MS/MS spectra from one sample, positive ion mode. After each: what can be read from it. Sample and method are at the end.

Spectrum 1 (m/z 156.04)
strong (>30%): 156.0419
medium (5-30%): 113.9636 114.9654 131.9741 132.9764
Reads as inorganic or metal-containing ion. (p = 0.80). RT = 6.2 min

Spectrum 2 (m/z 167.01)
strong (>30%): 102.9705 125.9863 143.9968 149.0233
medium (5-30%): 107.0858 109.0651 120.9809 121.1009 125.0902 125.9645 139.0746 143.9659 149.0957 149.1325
Likely calcium adduct ion: CaC3H8N2O2Na+. (p = 0.69). RT = 6.1 min

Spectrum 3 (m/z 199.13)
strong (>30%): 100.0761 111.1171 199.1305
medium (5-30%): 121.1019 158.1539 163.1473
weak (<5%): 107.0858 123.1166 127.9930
No annotation. RT = 6.3 min

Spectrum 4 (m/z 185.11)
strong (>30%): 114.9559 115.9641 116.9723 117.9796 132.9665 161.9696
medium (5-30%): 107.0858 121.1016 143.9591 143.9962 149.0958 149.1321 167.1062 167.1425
Reads as inorganic or metal-containing ion. (p = 0.80). RT = 6.2 min

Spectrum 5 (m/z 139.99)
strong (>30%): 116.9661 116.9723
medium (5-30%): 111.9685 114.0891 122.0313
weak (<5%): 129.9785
Reads as inorganic or metal-containing ion. (p = 0.80). RT = 6.2 min

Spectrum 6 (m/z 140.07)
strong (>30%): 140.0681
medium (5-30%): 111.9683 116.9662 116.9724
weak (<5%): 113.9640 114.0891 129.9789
Reads as inorganic or metal-containing ion. (p = 0.80). RT = 6.2 min

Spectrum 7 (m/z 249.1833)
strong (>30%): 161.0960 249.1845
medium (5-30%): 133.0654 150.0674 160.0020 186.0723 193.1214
No confident match or formula. RT = 6.4 min

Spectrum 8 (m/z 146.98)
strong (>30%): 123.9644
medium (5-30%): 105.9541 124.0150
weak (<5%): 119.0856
Reads as inorganic or metal-containing ion. A better scan would help confirm this. (p = 0.72). RT = 6.2 min

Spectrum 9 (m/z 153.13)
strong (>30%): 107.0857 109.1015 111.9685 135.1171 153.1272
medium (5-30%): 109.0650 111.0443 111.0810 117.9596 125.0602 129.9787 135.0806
No annotation. RT = 6.3 min

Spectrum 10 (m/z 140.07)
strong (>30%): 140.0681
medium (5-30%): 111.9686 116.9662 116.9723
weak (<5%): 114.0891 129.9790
Reads as inorganic or metal-containing ion. (p = 0.80). RT = 6.3 min

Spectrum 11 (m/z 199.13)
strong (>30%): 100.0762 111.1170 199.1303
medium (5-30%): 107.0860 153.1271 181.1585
Unassigned. RT = 6.2 min

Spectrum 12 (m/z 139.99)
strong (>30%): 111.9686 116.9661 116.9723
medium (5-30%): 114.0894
Reads as inorganic or metal-containing ion. (p = 0.80). RT = 6.3 min

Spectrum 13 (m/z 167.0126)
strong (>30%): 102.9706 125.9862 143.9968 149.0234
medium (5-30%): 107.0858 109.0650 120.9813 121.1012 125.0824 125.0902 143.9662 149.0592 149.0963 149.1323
Reads as metal adduct ion. (p = 0.58). RT = 6.2 min

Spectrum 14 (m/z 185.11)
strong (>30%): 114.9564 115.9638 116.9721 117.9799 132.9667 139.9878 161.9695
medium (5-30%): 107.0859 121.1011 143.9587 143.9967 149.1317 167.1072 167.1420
Reads as inorganic or metal-containing ion. (p = 0.80). RT = 6.4 min

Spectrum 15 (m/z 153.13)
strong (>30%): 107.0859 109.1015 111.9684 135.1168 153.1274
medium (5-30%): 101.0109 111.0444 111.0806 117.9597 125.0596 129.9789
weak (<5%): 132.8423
No confident match or formula. RT = 6.1 min

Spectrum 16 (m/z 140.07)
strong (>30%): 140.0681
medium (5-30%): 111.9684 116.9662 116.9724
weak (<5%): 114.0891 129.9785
Reads as inorganic or metal-containing ion. (p = 0.80). RT = 6.1 min

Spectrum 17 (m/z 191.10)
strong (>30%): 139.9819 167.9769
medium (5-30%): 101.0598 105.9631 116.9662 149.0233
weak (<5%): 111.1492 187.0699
Reads as inorganic or metal-containing ion. (p = 0.80). RT = 6.1 min

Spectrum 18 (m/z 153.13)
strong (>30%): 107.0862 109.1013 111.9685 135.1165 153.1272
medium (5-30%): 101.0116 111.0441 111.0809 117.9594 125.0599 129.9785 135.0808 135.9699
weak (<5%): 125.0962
Low-mass fragments fit 107.0862 C8H11+. RT = 6.2 min

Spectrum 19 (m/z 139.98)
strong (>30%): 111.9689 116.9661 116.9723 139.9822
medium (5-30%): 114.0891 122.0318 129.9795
Reads as inorganic or metal-containing ion. (p = 0.80). RT = 6.3 min

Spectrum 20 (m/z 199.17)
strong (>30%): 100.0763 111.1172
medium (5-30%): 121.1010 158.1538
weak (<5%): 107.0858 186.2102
Low-mass fragments fit 111.1172 C8H15+. RT = 6.3 min

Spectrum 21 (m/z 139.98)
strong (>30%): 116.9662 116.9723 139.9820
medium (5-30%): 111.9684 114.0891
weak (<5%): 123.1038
Reads as inorganic or metal-containing ion. (p = 0.80). RT = 6.2 min

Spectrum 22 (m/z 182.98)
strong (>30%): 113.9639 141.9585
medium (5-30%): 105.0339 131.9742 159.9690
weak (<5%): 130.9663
Reads as inorganic or metal-containing ion. (p = 0.80). RT = 6.3 min

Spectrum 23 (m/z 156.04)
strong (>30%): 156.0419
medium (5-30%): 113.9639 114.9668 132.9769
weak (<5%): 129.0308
Reads as inorganic or metal-containing ion. (p = 0.80). RT = 6.1 min

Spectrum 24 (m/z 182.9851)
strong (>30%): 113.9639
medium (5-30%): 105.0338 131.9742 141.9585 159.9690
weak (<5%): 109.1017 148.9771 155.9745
Reads as inorganic or metal-containing ion. (p = 0.80). RT = 6.2 min

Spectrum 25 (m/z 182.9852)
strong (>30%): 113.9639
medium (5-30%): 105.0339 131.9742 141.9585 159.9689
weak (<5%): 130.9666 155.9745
Reads as inorganic or metal-containing ion. (p = 0.80). RT = 6.4 min

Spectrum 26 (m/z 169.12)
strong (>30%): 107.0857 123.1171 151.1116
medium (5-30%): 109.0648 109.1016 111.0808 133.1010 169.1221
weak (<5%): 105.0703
No confident match or formula. RT = 6.2 min

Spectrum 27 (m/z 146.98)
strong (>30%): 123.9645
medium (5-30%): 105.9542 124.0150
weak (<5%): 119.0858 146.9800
Reads as inorganic or metal-containing ion. (p = 0.80). RT = 6.1 min

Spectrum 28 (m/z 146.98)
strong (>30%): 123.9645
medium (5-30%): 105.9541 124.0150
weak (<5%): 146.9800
Reads as inorganic or metal-containing ion. A better scan would help confirm this. (p = 0.58). RT = 6.4 min

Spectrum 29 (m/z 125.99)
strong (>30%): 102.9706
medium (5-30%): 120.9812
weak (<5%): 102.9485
Reads as inorganic or metal-containing ion. (p = 0.80). RT = 6.2 min

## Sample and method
Instrument: qExactive
Run type: blank
Method: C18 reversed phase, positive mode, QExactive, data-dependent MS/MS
Title: Fermentation Festival Samples GNPS
Tags: Fermentation
